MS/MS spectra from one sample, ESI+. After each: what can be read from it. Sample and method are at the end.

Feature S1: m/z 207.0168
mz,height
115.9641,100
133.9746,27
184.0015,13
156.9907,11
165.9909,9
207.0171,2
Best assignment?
Likely inorganic or metal-containing ion. Estimated probability 0.80. Eluted at 7.7 min.

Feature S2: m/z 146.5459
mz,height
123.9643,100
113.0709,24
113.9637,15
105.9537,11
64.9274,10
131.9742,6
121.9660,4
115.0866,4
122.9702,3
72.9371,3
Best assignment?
Likely inorganic or metal-containing ion. Estimated probability 0.80. Eluted at 7.6 min.

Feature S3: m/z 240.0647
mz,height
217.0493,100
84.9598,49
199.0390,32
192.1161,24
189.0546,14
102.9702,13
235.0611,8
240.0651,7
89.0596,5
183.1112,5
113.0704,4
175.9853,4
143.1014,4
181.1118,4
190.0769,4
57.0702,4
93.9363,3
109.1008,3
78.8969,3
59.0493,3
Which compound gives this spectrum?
Likely calcium adduct ion: CaC8H14N3O3+. Estimated probability 0.84. Eluted at 7.6 min.

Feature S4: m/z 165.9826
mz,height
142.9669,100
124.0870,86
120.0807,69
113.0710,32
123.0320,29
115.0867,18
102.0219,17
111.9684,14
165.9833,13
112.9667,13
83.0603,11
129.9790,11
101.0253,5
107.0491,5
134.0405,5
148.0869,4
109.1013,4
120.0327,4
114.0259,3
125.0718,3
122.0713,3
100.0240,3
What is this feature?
Likely inorganic or metal-containing ion. A better scan would help confirm this. Estimated probability 0.78. Eluted at 7.9 min.

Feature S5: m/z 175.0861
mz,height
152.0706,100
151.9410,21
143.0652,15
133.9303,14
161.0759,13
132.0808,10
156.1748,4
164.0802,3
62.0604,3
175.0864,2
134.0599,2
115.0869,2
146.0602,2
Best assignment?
Small ions: 132.0808 C9H10N+. Eluted at 7.6 min.

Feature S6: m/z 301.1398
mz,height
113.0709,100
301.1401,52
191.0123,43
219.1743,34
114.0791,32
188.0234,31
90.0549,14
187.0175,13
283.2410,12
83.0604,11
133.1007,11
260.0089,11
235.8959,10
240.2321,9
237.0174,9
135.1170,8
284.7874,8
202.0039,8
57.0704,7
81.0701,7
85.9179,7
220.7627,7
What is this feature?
Tentative composition C16H22NaO4+. This ion alone may not settle the call. Some main peaks are unassigned, so the spectrum may be mixed. Eluted at 7.6 min.

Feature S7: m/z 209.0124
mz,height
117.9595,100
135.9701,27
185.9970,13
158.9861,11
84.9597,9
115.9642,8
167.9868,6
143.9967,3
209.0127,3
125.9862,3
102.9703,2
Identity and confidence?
Likely inorganic or metal-containing ion. Estimated probability 0.80. Eluted at 7.8 min.

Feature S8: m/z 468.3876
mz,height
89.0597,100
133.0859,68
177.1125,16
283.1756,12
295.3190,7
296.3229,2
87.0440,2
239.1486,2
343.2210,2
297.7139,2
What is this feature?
Likely formula C24H50O7 ([M+NH4]+, ion C24H54NO7+). Likely class: Organooxygen compounds. Estimated probability 0.89. Eluted at 8.0 min.
Fragment ions: m/z 283.1756 C12H27O7+ (C12H27N lost)
Ranked candidates for C24H50O7 [M+NH4]+: Hexaethylene glycol monododecyl ether, CCCCCCCCCCCCOCCOCCOCCOCCOCCOCCO, p=0.15; CCCCCCCCCCC(C)OCCOCCOCCOCCOCCOCCO (in silico), p=0.05; CCCCCCCC(CCCC)OCCOCCOCCOCCOCCOCCO, p=0.04; not listed, p=0.76

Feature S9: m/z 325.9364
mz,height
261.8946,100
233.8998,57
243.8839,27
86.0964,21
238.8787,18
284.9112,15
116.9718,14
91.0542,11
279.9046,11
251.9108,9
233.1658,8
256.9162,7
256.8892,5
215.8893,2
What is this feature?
Likely inorganic or metal-containing ion. Estimated probability 0.80. Eluted at 7.6 min.

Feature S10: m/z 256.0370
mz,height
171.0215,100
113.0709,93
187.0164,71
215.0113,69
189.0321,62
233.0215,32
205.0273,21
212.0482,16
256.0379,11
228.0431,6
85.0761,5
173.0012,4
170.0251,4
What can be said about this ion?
Mass differences fit CO2 to 212.0482. Small ions: 113.0709 C5H9N2O+. Eluted at 8.0 min.

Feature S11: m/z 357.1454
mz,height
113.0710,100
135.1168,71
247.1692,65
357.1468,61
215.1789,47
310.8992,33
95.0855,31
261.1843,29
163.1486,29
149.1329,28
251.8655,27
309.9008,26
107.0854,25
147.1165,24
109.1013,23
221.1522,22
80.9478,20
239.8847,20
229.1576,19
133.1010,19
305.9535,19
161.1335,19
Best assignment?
Small ions: 163.1486 C12H19+, 149.1329 C11H17+, 147.1165 C11H15+, 135.1168 C10H15+, 133.1010 C10H13+, 113.0710 C5H9N2O+, 109.1013 C8H13+, 107.0854 C8H11+, 95.0855 C7H11+. Eluted at 7.8 min.

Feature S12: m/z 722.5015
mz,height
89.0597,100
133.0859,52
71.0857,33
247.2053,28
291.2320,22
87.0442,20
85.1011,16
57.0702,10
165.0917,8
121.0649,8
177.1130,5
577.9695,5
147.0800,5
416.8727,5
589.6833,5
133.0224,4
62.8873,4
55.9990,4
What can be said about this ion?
Tentatively CCCCCCCCCc1ccc(OCCOCCOCCOCCOCCOCCOCCOCCOCCOCCOCCO)cc1 or a related isomer (C37H68O12, [M+NH4]+). Estimated probability 0.52. Eluted at 7.8 min.
Fragment ions: m/z 57.0702 C4H9+; m/z 71.0857 C5H11+; m/z 85.1011 C6H13+; m/z 87.0442 C4H7O2+; m/z 89.0597 C4H9O2+; m/z 121.0649 C8H9O+; m/z 133.0859 C6H13O3+; m/z 147.0800 C10H11O+; m/z 165.0917 C10H13O2+; m/z 177.1130 C8H17O4+; m/z 247.2053 C17H27O+; m/z 291.2320 C19H31O2+
Ranked candidates for C37H68O12 [M+NH4]+: CCCCCCCCCc1ccc(OCCOCCOCCOCCOCCOCCOCCOCCOCCOCCOCCO)cc1, p=0.37; CCCCCCC(C)(C)c1ccc(OCCOCCOCCOCCOCCOCCOCCOCCOCCOCCOCCO)cc1, p=0.11; CCC(C)CCC(CC)c1ccc(OCCOCCOCCOCCOCCOCCOCCOCCOCCOCCOCCO)cc1, p=0.06; not listed, p=0.46

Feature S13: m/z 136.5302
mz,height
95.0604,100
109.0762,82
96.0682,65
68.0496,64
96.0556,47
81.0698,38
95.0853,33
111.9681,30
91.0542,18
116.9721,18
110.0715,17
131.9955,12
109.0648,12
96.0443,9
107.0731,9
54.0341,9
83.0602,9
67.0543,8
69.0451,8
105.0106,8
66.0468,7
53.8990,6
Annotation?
Unknown. Eluted at 8.0 min.

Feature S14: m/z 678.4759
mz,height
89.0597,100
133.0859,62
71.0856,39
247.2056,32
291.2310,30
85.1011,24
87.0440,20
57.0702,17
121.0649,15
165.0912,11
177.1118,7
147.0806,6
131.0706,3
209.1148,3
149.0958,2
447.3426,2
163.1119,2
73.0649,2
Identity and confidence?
Tentatively CC(C)CCCCCCc1ccc(OCCOCCOCCOCCOCCOCCOCCOCCOCCOCCO)cc1 or a related isomer (C35H64O11, [M+NH4]+). Estimated probability 0.52. Eluted at 7.8 min.
Fragment ions: m/z 57.0702 C4H9+; m/z 71.0856 C5H11+; m/z 85.1011 C6H13+; m/z 87.0440 C4H7O2+; m/z 89.0597 C4H9O2+; m/z 121.0649 C8H9O+; m/z 133.0859 C6H13O3+; m/z 147.0806 C10H11O+; m/z 165.0912 C10H13O2+; m/z 177.1118 C8H17O4+; m/z 247.2056 C17H27O+; m/z 291.2310 C19H31O2+
Ranked candidates for C35H64O11 [M+NH4]+: CCCCCCCCCc1ccc(OCCOCCOCCOCCOCCOCCOCCOCCOCCOCCO)cc1, p=0.29; CCCCCCC(C)(C)c1ccc(OCCOCCOCCOCCOCCOCCOCCOCCOCCOCCO)cc1, p=0.14; CC(C)C(C)CC(C)(C)c1ccc(OCCOCCOCCOCCOCCOCCOCCOCCOCCOCCO)cc1, p=0.06; CC(C)CCCCCCc1ccc(OCCOCCOCCOCCOCCOCCOCCOCCOCCOCCO)cc1, p=0.03; not listed, p=0.48

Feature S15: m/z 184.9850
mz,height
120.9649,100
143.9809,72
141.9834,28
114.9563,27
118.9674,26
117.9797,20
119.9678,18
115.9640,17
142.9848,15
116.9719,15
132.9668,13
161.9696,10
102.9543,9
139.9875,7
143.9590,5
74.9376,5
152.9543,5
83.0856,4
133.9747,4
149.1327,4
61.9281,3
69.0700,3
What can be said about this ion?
Likely inorganic or metal-containing ion. Estimated probability 0.80. Eluted at 7.7 min.

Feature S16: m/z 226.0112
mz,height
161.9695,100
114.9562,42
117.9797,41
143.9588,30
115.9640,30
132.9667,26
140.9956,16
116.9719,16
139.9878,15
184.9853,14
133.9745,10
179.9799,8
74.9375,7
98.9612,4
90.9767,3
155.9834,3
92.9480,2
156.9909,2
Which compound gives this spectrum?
Likely inorganic or metal-containing ion. Estimated probability 0.80. Eluted at 7.8 min.

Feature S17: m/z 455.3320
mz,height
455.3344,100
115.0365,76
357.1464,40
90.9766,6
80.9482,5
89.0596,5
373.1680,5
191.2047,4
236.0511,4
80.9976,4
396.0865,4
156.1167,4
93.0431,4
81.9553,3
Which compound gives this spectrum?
Tentative composition C24H48NaO6+. Estimated probability 0.56. Eluted at 8.0 min.
Fragment ions: m/z 80.9976 C4HO2+; m/z 115.0365 C3H8NaO3+; m/z 455.3344 C24H48NaO6+ (precursor)

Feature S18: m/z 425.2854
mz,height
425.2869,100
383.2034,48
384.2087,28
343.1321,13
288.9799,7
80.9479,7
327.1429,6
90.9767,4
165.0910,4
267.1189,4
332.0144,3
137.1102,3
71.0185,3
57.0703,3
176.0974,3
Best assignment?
Small ions: 165.0910 C10H13O2+, 57.0703 C4H9+. Eluted at 7.6 min.

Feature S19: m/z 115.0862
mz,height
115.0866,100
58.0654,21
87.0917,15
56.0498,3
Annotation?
Likely formula C5H10N2O ([M+H]+, ion C5H11N2O+). Estimated probability 0.90. Eluted at 7.7 min.
Fragment ions: m/z 56.0498 C3H6N+ (C2H5NO lost); m/z 58.0654 C3H8N+ (C2H3NO lost); m/z 87.0917 C4H11N2+ (CO lost); m/z 115.0866 C5H11N2O+ (precursor)
Ranked candidates for C5H10N2O [M+H]+: 1,3-Dimethyl-2-imidazolidinone, CN1CCN(C)C1=O, p=0.34; 1-methylpiperazin-2-one, CN1CCNCC1=O, p=0.07; not listed, p=0.59

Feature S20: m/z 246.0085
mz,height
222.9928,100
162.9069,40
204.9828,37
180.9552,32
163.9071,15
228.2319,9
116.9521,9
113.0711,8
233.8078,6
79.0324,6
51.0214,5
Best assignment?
Likely inorganic or metal-containing ion. Estimated probability 0.80. Eluted at 7.6 min.

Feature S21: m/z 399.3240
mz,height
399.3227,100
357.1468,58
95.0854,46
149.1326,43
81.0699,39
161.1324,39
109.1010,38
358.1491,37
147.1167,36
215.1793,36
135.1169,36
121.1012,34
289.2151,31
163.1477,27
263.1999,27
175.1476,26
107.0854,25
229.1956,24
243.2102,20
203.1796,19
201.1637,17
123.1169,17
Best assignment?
Small ions: 163.1477 C12H19+, 161.1324 C12H17+, 149.1326 C11H17+, 147.1167 C11H15+, 135.1169 C10H15+, 123.1169 C9H15+, 121.1012 C9H13+, 109.1010 C8H13+, 107.0854 C8H11+, 95.0854 C7H11+, 81.0699 C6H9+. Eluted at 7.9 min.

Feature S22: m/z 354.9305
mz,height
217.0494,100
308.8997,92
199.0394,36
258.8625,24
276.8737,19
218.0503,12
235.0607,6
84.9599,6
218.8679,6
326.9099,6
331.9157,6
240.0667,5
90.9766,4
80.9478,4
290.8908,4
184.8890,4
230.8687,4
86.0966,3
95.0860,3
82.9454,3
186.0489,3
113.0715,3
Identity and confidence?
Likely inorganic or metal-containing ion. A better scan would help confirm this. Estimated probability 0.78. Eluted at 7.9 min.

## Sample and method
Species: Canis lupus
Instrument: Q Exactive
Extract: 50% methanol
Method: LC-MS/MS, Q Exactive, DDA
Material: feces
Title: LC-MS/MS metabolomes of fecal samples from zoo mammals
